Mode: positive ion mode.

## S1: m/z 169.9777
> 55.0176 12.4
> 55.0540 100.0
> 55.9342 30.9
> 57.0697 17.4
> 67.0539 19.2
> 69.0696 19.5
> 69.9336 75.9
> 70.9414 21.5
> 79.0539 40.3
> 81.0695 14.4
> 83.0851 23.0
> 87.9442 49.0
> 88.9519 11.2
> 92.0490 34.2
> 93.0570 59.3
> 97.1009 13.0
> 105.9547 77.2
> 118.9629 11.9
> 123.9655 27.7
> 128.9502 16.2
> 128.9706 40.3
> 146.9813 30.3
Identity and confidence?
Unknown. RT = 6.0 min

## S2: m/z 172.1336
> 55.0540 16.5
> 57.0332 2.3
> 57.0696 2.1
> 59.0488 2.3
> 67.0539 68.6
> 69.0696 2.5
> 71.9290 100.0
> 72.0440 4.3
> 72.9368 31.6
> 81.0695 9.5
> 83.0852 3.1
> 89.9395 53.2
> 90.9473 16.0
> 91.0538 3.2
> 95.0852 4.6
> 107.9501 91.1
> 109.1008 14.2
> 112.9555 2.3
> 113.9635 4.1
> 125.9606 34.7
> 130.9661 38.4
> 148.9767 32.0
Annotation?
The ion is C9H18NO2+. A better scan would help confirm this. Some main peaks are unassigned, so the spectrum may be mixed. RT = 6.0 min

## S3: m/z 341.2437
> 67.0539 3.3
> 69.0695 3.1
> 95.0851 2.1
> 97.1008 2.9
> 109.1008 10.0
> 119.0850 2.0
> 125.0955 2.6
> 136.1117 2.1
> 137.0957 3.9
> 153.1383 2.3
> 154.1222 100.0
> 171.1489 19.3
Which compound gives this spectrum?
Likely formula C18H32N2O4 ([M+H]+, ion C18H33N2O4+). RT = 5.7 min.
Peak formulas, by exact mass: 109.1008: C8H13+ | 154.1222: C9H16NO+ (loss of C9H17NO3) | 171.1489: C9H19N2O+ (loss of C9H14O3)

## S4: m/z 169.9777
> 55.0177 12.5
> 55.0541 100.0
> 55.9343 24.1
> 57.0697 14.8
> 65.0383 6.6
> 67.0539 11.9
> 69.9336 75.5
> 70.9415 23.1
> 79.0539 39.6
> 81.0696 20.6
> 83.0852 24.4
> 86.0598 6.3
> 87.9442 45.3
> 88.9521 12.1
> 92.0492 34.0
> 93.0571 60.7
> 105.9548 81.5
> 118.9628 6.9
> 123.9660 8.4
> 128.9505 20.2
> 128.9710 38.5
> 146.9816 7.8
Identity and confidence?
Unknown. RT = 5.6 min

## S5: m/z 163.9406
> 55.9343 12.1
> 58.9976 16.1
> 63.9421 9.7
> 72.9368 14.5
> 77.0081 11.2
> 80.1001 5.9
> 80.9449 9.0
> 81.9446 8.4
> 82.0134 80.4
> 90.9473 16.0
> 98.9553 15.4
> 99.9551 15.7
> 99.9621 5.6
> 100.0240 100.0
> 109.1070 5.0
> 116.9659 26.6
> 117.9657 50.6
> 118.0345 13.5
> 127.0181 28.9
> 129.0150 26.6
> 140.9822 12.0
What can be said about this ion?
Reads as inorganic or metal-containing ion. A better scan would help confirm this. RT = 6.0 min

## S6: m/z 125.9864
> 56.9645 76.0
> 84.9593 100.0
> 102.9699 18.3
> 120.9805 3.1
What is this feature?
Reads as calcium adduct ion (CaC3H4NO2+). RT = 5.7 min

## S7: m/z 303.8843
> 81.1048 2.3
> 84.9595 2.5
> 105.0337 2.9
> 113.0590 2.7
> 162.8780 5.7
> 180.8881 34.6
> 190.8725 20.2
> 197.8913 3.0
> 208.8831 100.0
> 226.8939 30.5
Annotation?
Reads as inorganic or metal-containing ion. RT = 5.9 min

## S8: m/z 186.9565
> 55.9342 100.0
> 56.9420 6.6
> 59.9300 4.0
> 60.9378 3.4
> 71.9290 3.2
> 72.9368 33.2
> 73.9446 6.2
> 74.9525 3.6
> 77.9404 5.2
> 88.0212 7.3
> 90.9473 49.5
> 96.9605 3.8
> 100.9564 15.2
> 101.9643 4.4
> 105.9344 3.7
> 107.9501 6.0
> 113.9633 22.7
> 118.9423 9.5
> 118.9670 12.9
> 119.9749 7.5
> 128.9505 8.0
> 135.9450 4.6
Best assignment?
Reads as inorganic or metal-containing ion. RT = 5.7 min

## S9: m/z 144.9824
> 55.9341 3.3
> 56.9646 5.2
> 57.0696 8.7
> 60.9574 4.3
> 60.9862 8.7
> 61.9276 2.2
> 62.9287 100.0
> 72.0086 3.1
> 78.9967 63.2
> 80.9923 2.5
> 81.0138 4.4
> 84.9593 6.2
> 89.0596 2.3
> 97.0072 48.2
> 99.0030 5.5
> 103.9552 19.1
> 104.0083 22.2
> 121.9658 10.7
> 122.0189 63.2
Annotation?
Reads as inorganic or metal-containing ion. RT = 5.7 min

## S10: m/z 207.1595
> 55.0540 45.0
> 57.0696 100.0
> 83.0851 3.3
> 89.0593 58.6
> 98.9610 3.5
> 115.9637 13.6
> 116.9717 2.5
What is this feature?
Likely Triethylene glycol monobutyl ether, CCCCOCCOCCOCCO (C10H22O4, [M+H]+). Class: Organooxygen compounds. RT = 5.8 min.
Candidates for C10H22O4 [M+H]+, with the chance of each: Triethylene glycol monobutyl ether, CCCCOCCOCCOCCO 0.75 | something else 0.25
Peak formulas, by exact mass: 55.0540: C4H7+ (loss of C6H16O4) | 57.0696: C4H9+ from *CCCC | 89.0593: C4H9O2+ from *CCOCCO

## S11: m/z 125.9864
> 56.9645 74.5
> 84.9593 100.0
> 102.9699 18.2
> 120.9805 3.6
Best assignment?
Reads as calcium adduct ion (CaC3H4NO2+). RT = 6.0 min

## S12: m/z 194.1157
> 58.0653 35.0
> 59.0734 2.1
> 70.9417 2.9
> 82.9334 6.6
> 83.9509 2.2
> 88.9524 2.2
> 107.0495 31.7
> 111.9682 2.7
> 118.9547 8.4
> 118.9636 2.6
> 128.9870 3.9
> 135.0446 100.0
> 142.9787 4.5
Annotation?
Likely formula C11H15NO2 ([M+H]+, ion C11H16NO2+). RT = 5.7 min.
Candidates for C11H15NO2 [M+H]+, with the chance of each: Butyl 4-aminobenzoate, CCCCOC(=O)c1ccc(N)cc1 0.28 | pentyl pyridine-4-carboxylate, CCCCCOC(=O)c1ccncc1 0.05 | something else 0.67
Peak formulas, by exact mass: 58.0653: C3H8N+ (loss of C8H8O2) | 107.0495: C7H7O+ (loss of C4H9NO) | 135.0446: C8H7O2+ (loss of C3H9N)

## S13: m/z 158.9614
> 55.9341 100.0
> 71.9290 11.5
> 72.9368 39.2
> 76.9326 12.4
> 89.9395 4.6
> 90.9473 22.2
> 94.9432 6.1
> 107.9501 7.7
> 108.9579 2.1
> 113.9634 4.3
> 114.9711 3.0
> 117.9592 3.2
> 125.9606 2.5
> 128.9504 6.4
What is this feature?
Reads as inorganic or metal-containing ion. RT = 6.1 min

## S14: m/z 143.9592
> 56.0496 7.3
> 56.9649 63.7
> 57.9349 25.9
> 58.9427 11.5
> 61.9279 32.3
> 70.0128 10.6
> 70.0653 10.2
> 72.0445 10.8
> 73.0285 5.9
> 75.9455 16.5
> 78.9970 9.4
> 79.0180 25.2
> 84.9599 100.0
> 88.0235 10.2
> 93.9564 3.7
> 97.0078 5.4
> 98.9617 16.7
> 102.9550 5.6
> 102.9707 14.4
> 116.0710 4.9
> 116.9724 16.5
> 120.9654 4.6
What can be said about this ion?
Reads as inorganic or metal-containing ion. RT = 5.9 min

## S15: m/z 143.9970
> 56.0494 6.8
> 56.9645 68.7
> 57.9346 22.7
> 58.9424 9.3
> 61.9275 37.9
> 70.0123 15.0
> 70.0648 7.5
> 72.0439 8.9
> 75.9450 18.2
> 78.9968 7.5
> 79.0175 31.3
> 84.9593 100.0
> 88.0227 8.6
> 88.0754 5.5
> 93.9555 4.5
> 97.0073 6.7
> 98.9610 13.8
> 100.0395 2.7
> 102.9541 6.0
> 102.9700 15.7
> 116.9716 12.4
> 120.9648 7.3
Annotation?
Reads as inorganic or metal-containing ion. RT = 5.9 min

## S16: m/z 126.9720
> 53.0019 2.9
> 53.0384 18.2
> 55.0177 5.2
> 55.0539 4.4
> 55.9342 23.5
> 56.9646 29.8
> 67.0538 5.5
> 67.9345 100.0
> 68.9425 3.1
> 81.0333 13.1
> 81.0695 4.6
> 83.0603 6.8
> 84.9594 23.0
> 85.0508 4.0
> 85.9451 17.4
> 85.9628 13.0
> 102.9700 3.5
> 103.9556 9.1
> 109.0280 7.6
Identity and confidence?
Reads as inorganic or metal-containing ion. RT = 6.0 min

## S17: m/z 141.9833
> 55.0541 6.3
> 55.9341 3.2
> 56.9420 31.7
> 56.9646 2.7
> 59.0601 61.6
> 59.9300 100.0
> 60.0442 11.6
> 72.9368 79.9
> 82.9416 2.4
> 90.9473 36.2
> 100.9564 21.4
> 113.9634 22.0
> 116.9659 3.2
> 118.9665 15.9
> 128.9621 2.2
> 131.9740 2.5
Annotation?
Reads as inorganic or metal-containing ion. RT = 5.9 min

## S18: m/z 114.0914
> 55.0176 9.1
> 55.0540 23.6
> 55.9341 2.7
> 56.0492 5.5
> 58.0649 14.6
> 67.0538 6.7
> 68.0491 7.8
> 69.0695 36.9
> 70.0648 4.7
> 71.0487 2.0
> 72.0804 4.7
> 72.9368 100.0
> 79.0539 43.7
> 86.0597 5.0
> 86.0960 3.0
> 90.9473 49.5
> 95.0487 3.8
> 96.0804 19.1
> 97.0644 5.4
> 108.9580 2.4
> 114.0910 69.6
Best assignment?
Likely formula C6H11NO ([M+H]+, ion C6H12NO+). RT = 5.7 min

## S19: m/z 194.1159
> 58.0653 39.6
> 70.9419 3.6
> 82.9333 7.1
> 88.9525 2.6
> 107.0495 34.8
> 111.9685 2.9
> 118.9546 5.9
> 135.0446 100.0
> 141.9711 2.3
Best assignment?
Likely formula C11H15NO2 ([M+H]+, ion C11H16NO2+). RT = 6.1 min.
Candidates for C11H15NO2 [M+H]+, with the chance of each: Butyl 4-aminobenzoate, CCCCOC(=O)c1ccc(N)cc1 0.28 | pentyl pyridine-4-carboxylate, CCCCCOC(=O)c1ccncc1 0.05 | something else 0.67
Peak formulas, by exact mass: 58.0653: C3H8N+ (loss of C8H8O2) | 107.0495: C7H7O+ (loss of C4H9NO) | 135.0446: C8H7O2+ (loss of C3H9N)

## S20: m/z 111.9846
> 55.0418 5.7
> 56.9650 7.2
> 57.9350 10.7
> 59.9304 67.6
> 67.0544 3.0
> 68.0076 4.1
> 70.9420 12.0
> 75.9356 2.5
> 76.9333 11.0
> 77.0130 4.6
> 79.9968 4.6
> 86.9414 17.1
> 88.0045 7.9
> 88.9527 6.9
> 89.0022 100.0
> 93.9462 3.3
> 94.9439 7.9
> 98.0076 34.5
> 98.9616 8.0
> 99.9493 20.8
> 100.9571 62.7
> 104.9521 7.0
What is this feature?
Reads as inorganic or metal-containing ion. RT = 5.6 min

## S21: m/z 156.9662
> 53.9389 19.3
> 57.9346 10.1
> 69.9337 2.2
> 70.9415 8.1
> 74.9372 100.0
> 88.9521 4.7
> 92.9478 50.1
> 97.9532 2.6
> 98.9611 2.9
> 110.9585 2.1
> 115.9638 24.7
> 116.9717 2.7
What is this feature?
Reads as inorganic or metal-containing ion. RT = 6.0 min

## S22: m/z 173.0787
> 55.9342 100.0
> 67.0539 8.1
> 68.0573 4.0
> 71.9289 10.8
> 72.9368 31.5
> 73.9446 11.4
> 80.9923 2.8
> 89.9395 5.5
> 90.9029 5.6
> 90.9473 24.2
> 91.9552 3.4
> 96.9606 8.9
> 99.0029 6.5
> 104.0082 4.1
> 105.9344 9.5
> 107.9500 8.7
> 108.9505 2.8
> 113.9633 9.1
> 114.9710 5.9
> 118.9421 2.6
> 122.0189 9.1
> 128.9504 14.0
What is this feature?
Reads as inorganic or metal-containing ion. RT = 6.1 min

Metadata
Run type: blank
Method: Orbitrap ID-X, LC-MS/MS
Dataset: MZmine-GNPS FBMN-IIMN Workshop Prague 2021 Raw and Processeed Data
Repository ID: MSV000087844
